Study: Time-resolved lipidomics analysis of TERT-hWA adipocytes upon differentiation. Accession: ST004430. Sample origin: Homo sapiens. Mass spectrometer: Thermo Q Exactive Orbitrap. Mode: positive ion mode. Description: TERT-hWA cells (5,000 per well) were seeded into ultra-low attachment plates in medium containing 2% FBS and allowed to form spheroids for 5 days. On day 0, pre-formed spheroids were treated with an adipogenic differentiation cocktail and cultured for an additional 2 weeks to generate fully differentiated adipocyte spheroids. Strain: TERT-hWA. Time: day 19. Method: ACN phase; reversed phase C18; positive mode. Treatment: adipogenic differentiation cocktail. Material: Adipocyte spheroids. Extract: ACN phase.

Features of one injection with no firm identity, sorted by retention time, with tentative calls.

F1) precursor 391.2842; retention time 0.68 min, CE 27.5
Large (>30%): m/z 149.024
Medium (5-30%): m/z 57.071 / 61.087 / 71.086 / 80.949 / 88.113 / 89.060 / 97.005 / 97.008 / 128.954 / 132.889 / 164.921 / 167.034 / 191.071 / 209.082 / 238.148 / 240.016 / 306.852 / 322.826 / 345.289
Best ion formula, uncertain: C24H39O4+. Estimated probability 0.59.
Peak assignments: 209.082 = C11H13O4+; 191.071 = C11H11O3+; 167.034 = C8H7O4+; 149.024 = C8H5O3+; 71.086 = C5H11+; 57.071 = C4H9+

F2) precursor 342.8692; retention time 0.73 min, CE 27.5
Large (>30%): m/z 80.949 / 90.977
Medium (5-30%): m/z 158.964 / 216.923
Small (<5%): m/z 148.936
Reads as inorganic or metal-containing ion. Estimated probability 0.80. The spectrum may be mixed.

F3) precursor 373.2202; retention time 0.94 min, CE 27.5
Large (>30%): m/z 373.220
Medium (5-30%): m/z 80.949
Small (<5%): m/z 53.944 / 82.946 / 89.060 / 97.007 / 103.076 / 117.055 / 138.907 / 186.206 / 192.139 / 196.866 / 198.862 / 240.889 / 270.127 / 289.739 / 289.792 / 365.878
Low-mass fragments fit 117.055 C5H9O3+, 103.076 C5H11O2+, 89.060 C4H9O2+. No formula scored well. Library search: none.

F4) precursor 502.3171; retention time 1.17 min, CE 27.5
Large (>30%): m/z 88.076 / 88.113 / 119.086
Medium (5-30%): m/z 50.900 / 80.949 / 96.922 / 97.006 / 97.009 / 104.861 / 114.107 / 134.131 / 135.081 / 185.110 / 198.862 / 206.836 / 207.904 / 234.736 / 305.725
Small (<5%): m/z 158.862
Low-mass fragments fit 135.081 C9H11O+, 119.086 C9H11+, 88.113 C5H14N+, 88.076 C4H10NO+. Formula candidates: C29H44NO6+ (38% of fragment height). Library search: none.

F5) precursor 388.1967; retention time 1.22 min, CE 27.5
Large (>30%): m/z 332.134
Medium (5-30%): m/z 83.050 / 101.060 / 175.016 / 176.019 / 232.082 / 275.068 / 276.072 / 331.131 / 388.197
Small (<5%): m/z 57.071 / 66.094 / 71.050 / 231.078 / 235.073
Best ion formula, uncertain: C21H27N2O5+. The selected precursor is its M+1 isotope peak.

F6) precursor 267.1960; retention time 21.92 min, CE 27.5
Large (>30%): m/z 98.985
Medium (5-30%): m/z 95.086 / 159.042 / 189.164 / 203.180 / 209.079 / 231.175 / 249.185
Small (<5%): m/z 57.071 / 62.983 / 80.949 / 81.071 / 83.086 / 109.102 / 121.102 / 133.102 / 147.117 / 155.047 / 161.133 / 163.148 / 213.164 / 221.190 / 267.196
Ion C16H27O3+, likely [M+H]+ of C16H26O3; structure open. Much of the strong signal is not assigned to this ion. The spectrum may be mixed.

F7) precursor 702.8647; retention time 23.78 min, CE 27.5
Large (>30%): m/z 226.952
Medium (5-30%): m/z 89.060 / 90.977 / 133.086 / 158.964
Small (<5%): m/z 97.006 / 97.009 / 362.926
Low-mass fragments fit 133.086 C6H13O3+, 89.060 C4H9O2+. No formula scored well. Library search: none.

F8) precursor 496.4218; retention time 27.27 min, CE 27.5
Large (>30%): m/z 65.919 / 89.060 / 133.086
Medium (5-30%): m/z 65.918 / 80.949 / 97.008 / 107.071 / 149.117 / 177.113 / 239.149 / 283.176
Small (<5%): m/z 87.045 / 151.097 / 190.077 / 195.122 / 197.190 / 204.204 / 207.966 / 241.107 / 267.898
Ion C26H58NO7+, likely [M+NH4]+ of C26H54O7; structure open. Estimated probability 0.88.
Peak assignments: 283.176 = C12H27O7+; 239.149 = C10H23O6+; 197.190 = C13H25O+; 195.122 = C8H19O5+; 151.097 = C6H15O4+; 149.117 = C7H17O3+; 107.071 = C4H11O3+; 87.045 = C4H7O2+
Chance of each structure for C26H54O7 [M+NH4]+: 3,6,9,12,15,18-Hexaoxadotriacontan-1-ol, CCCCCCCCCCCCCCOCCOCCOCCOCCOCCOCCO (0.30); CCCCCCCCCCCCC(C)OCCOCCOCCOCCOCCOCCO (in silico) (0.07); not listed (0.63)
